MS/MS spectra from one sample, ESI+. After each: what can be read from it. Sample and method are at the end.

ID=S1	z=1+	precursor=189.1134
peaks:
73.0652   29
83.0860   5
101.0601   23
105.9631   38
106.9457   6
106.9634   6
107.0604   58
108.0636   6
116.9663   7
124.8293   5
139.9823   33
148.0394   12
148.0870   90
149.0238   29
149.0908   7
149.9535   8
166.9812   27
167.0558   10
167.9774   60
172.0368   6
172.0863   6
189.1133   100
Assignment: Best ion formula, uncertain: C10H13N4+. This spectrum alone may not be enough to confirm it. Retention 297 s.

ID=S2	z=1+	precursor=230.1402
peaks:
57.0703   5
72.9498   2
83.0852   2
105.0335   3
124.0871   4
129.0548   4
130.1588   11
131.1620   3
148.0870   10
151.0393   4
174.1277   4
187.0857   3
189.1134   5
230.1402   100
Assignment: Ion formula C12H16N5+; adduct and structure open. Likely class: Diazines. This scan alone may not settle the call. Confidence 0.98. Retention 299 s.
Peaks:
230.1402 = precursor
189.1134 = C10H13N4+
148.0870 = C8H10N3+
124.0871 = C6H10N3+
83.0852 = C6H11+
57.0703 = C4H9+

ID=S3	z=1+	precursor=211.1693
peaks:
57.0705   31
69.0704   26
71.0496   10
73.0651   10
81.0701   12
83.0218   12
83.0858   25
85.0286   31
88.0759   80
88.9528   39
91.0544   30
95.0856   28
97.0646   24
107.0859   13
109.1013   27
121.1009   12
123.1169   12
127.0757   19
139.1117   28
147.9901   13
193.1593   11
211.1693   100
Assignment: Ion formula C13H23O2+; adduct and structure open. Confidence 1.00. Retention 299 s.
Peaks:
211.1693 = precursor
193.1593 = C13H21O+
139.1117 = C9H15O+
127.0757 = C7H11O2+
123.1169 = C9H15+
121.1009 = C9H13+
109.1013 = C8H13+
107.0859 = C8H11+
97.0646 = C6H9O+
95.0856 = C7H11+
91.0544 = C7H7+
85.0286 = C4H5O2+
83.0858 = C6H11+
81.0701 = C6H9+
73.0651 = C4H9O+
71.0496 = C4H7O+
69.0704 = C5H9+
57.0705 = C4H9+

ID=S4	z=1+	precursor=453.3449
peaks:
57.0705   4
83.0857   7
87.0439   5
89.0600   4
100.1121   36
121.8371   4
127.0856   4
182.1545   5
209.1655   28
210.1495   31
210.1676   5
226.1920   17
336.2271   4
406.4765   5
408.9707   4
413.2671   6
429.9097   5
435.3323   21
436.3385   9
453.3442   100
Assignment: Best ion formula, uncertain: C24H45N4O4+. Confidence 0.78. Retention 300 s.
Peaks:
453.3442 = precursor
435.3323 = C24H43N4O3+
336.2271 = C18H30N3O3+
226.1920 = C12H24N3O+
210.1495 = C12H20NO2+
209.1655 = C12H21N2O+
182.1545 = C11H20NO+
127.0856 = C6H11N2O+
100.1121 = C6H14N+
87.0439 = C4H7O2+
83.0857 = C6H11+
57.0705 = C4H9+

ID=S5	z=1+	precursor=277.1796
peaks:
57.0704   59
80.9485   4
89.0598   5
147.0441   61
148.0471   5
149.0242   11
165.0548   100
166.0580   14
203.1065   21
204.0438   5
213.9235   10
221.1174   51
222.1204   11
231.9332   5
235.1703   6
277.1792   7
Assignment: [M+H]+ of C17H24O3; best candidate, uncertain: 3,5-Di-tert-butyl-4-hydroxycinnamic acid, (E)-, CC(C)(C)c1cc(C=CC(=O)O)cc(C(C)(C)C)c1O. Likely class: Cinnamic acids and derivatives. Confidence 0.70. Retention 300 s.
Peaks:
277.1792 = precursor
235.1703 = C15H23O2+
221.1174 = C13H17O3+
203.1065 = C13H15O2+
165.0548 = C9H9O3+
149.0242 = C8H5O3+
147.0441 = C9H7O2+
57.0704 = C4H9+
Possible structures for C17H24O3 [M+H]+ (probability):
3,5-Di-tert-butyl-4-hydroxycinnamic acid, (E)-, CC(C)(C)c1cc(C=CC(=O)O)cc(C(C)(C)C)c1O (0.70)
6,8-ditert-butyl-2-hydroxy-2,3-dihydrochromen-4-one, CC(C)(C)c1cc2c(c(C(C)(C)C)c1)OC(O)CC2=O (0.04)
something else (0.26)

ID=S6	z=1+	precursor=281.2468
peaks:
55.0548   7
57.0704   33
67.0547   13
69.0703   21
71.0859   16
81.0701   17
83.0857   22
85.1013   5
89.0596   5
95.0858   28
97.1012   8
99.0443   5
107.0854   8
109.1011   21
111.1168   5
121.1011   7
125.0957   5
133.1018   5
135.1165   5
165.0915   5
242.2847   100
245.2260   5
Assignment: Ion formula C18H33O2+; adduct and structure open. Confidence 0.99. Retention 300 s.
Peaks:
245.2260 = C18H29+
135.1165 = C10H15+
133.1018 = C10H13+
125.0957 = C8H13O+
121.1011 = C9H13+
111.1168 = C8H15+
109.1011 = C8H13+
107.0854 = C8H11+
99.0443 = C5H7O2+
97.1012 = C7H13+
95.0858 = C7H11+
85.1013 = C6H13+
83.0857 = C6H11+
81.0701 = C6H9+
71.0859 = C5H11+
69.0703 = C5H9+
67.0547 = C5H7+
57.0704 = C4H9+
55.0548 = C4H7+

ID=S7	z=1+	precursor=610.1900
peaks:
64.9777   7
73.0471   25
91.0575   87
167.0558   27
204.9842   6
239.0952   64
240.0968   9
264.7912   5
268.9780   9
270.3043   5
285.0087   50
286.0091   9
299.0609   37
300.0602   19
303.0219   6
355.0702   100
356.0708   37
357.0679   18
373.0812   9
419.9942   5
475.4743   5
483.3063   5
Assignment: Reads as siloxane background ion. Confidence 0.95. Retention 300 s.

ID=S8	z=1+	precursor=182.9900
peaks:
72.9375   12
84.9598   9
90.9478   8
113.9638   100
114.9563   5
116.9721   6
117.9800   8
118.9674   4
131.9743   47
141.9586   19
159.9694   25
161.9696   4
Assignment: Reads as inorganic or metal-containing ion. Confidence 0.80. Retention 301 s.

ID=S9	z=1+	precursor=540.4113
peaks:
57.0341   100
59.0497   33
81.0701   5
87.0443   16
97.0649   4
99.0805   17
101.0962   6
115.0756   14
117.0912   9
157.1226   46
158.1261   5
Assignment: C27H58NO9+; most likely C27H54O9 as [M+NH4]+. No structure assigned. Likely class: Organooxygen compounds. Confidence 0.89. Retention 302 s.
Peaks:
157.1226 = C9H17O2+
117.0912 = C6H13O2+
115.0756 = C6H11O2+
101.0962 = C6H13O+
99.0805 = C6H11O+
97.0649 = C6H9O+
87.0443 = C4H7O2+
81.0701 = C6H9+
59.0497 = C3H7O+
57.0341 = C3H5O+
Possible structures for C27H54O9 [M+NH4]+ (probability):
C=CCOCC(C)OCC(C)OCC(C)OCC(C)OCC(C)OCC(C)OCC(C)OCC(C)O (in silico) (0.19)
C=CCOC(C)COC(C)COC(C)COC(C)COC(C)COC(C)COC(C)COC(C)CO (in silico) (0.03)
something else (0.78)

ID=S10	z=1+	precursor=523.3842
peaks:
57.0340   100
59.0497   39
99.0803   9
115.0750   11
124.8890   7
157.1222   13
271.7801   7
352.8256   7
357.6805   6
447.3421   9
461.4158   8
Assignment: C27H55O9+; most likely C27H54O9 as [M+H]+. No structure assigned. Likely class: Organooxygen compounds. Confidence 0.88. Retention 302 s.
Peaks:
157.1222 = C9H17O2+
115.0750 = C6H11O2+
99.0803 = C6H11O+
59.0497 = C3H7O+
57.0340 = C3H5O+
Possible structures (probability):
PPG (9), CC(O)COC(C)COC(C)COC(C)COC(C)COC(C)COC(C)COC(C)COC(C)CO as [M+H-H2O]+ (0.16)
C=CCOCC(C)OCC(C)OCC(C)OCC(C)OCC(C)OCC(C)OCC(C)OCC(C)O as [M+H]+ (in silico) (0.14)
C=CCOC(C)COC(C)COC(C)COC(C)COC(C)COC(C)COC(C)COC(C)CO as [M+H]+ (in silico) (0.03)
something else (0.67)

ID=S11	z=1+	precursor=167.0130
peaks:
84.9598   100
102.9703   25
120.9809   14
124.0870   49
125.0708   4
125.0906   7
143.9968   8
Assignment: Likely calcium adduct ion: CaC5H7N2O2+. Confidence 0.89. Retention 303 s.

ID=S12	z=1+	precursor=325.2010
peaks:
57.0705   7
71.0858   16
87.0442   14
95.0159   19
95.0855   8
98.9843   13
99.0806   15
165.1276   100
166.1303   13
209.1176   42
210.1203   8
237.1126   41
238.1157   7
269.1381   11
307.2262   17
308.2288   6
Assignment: C18H29O5+; most likely C18H28O5 as [M+H]+. No structure assigned. This scan alone may not settle the call. Confidence 0.74. Retention 303 s.
Peaks:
269.1381 = C14H21O5+
237.1126 = C13H17O4+
209.1176 = C12H17O3+
165.1276 = C11H17O+
99.0806 = C6H11O+
95.0855 = C7H11+
87.0442 = C4H7O2+
71.0858 = C5H11+
57.0705 = C4H9+

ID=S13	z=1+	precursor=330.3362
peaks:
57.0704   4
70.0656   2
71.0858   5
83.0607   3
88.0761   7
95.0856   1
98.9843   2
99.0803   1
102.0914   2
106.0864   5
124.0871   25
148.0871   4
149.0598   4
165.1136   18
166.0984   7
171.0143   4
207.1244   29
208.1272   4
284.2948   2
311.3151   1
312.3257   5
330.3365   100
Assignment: Ion formula C20H44NO2+; adduct and structure open. Retention 305 s.

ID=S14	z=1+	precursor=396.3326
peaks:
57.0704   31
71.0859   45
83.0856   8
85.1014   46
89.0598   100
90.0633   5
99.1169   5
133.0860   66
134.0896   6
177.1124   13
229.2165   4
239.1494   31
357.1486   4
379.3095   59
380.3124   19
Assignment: [M+NH4]+ of C20H42O6; a weak lead is 2-[2-[2-[2-(2-decoxyethoxy)ethoxy]ethoxy]ethoxy]ethanol, CCCCCCCCCCOCCOCCOCCOCCOCCO or something close to it. Confidence 0.52. Retention 305 s.
Peaks:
379.3095 = C20H43O6+
239.1494 = C10H23O6+
177.1124 = C8H17O4+
133.0860 = C6H13O3+
99.1169 = C7H15+
89.0598 = C4H9O2+
85.1014 = C6H13+
83.0856 = C6H11+
71.0859 = C5H11+
57.0704 = C4H9+
Possible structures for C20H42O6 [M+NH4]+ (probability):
2-[2-[2-[2-(2-decoxyethoxy)ethoxy]ethoxy]ethoxy]ethanol, CCCCCCCCCCOCCOCCOCCOCCOCCO (0.52)
CCCCC(C)CCCCOCCOCCOCCOCCOCCO (0.06)
CCCCCCC(C)CCOCCOCCOCCOCCOCCO (0.05)
CC(C)CCCCCCCOCCOCCOCCOCCOCCO (0.04)
CCCCCC(C)CCCOCCOCCOCCOCCOCCO (0.04)
something else (0.29)

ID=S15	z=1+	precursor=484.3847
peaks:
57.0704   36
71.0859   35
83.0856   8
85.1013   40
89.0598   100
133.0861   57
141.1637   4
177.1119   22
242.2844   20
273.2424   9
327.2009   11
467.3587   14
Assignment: [M+NH4]+ of C24H50O8; a weak lead is CCCCCCCCCCOCCOCCOCCOCCOCCOCCOCCO or something close to it. Likely class: Organooxygen compounds. Confidence 0.67. Retention 305 s.
Peaks:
467.3587 = C24H51O8+
327.2009 = C14H31O8+
242.2844 = C16H36N+
177.1119 = C8H17O4+
141.1637 = C10H21+
133.0861 = C6H13O3+
89.0598 = C4H9O2+
85.1013 = C6H13+
83.0856 = C6H11+
71.0859 = C5H11+
57.0704 = C4H9+
Possible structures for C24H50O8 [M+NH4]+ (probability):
CCCCCCCCCCOCCOCCOCCOCCOCCOCCOCCO (0.67)
something else (0.33)

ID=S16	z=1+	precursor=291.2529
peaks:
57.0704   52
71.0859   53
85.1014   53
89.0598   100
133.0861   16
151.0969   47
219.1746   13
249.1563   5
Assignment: Likely 2-[2-(2-decoxyethoxy)ethoxy]ethanol, CCCCCCCCCCOCCOCCOCCO or a close isomer (C16H34O4, [M+H]+). Likely class: Organooxygen compounds. Confidence 0.72. Retention 305 s.
Peaks:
151.0969 = C6H15O4+
85.1014 = C6H13+
71.0859 = C5H11+
57.0704 = C4H9+
Possible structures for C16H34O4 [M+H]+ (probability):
2-[2-(2-decoxyethoxy)ethoxy]ethanol, CCCCCCCCCCOCCOCCOCCO (0.72)
something else (0.28)

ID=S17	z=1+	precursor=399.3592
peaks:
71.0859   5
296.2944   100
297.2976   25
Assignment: Likely pendecamaine, CCCCCCCCCCCCCCCC(=O)NCCC[N+](C)(C)CC(=O)[O-] or a close isomer (C23H46N2O3, [M+H]+). Likely class: Carboxylic acids and derivatives. Confidence 0.82. Retention 306 s.
Peaks:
296.2944 = C19H38NO+
71.0859 = C5H11+
Possible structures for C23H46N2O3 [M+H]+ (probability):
pendecamaine, CCCCCCCCCCCCCCCC(=O)NCCC[N+](C)(C)CC(=O)[O-] (0.82)
something else (0.18)

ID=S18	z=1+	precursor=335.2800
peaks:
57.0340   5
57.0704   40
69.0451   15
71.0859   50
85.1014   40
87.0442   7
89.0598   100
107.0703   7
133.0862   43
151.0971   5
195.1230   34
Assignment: [M+H]+ of C18H38O5; a weak lead is 2-[2-[2-(2-decoxyethoxy)ethoxy]ethoxy]ethanol, CCCCCCCCCCOCCOCCOCCOCCO or something close to it. Likely class: Organooxygen compounds. Confidence 0.69. Retention 307 s.
Peaks:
195.1230 = C8H19O5+
151.0971 = C6H15O4+
107.0703 = C4H11O3+
87.0442 = C4H7O2+
85.1014 = C6H13+
71.0859 = C5H11+
57.0704 = C4H9+
57.0340 = C3H5O+
Possible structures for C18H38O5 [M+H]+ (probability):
2-[2-[2-(2-decoxyethoxy)ethoxy]ethoxy]ethanol, CCCCCCCCCCOCCOCCOCCOCCO (0.69)
something else (0.31)

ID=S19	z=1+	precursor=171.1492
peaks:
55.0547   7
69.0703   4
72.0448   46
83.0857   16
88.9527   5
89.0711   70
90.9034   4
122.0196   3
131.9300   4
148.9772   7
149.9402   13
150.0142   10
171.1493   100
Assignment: [M+H]+ of C9H18N2O; best candidate, uncertain: 3-Cyclohexyl-1,1-dimethylurea, CN(C)C(=O)NC1CCCCC1. Confidence 0.53. Retention 307 s.
Peaks:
171.1493 = precursor
89.0711 = C3H9N2O+
83.0857 = C6H11+
72.0448 = C3H6NO+
69.0703 = C5H9+
55.0547 = C4H7+
Possible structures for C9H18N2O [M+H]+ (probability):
3-Cyclohexyl-1,1-dimethylurea, CN(C)C(=O)NC1CCCCC1 (0.53)
something else (0.47)

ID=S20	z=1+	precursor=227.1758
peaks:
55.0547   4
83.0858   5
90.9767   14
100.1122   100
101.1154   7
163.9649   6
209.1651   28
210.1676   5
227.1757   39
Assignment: C12H23N2O2+; most likely C12H22N2O2 as [M+H]+. No structure assigned. Confidence 0.83. Retention 307 s.
Peaks:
227.1757 = precursor
209.1651 = C12H21N2O+
100.1122 = C6H14N+
83.0858 = C6H11+
55.0547 = C4H7+
Possible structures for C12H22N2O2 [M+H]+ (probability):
1,8-diazacyclotetradecane-2,7-dione, O=C1CCCCC(=O)NCCCCCCN1 (0.56)
something else (0.44)

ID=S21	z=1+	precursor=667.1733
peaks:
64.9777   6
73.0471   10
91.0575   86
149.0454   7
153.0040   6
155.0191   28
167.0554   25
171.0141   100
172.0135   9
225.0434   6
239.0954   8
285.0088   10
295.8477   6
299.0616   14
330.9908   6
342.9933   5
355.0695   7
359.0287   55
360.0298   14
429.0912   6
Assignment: Reads as siloxane background ion. Confidence 0.95. Retention 309 s.

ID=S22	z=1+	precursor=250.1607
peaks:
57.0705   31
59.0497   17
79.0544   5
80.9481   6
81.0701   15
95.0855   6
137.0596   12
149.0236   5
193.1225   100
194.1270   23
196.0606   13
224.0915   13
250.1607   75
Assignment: Low-mass fragments fit 81.0701 C6H9+, 79.0544 C6H7+, 59.0497 C3H7O+, 57.0705 C4H9+. Retention 310 s.

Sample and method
Instrument: Q Exactive
Study design: Data set from a Q Exactive LC-MS/MS study of a cyclic peptide natural product, 94NPD2, which is similar to veraguamides. The runs include the sample, related fraction, blanks and a standard mix; no comparison between biological conditions is designed.
Preparation in this study: Thermo Vanquish UHPLC coupled to Q Exactive, data-dependent acquisition, positive ionisation mode.
Method: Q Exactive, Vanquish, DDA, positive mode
Study: cyclic peptide 94NPD2 - positive mode
Tags: gnps
MassIVE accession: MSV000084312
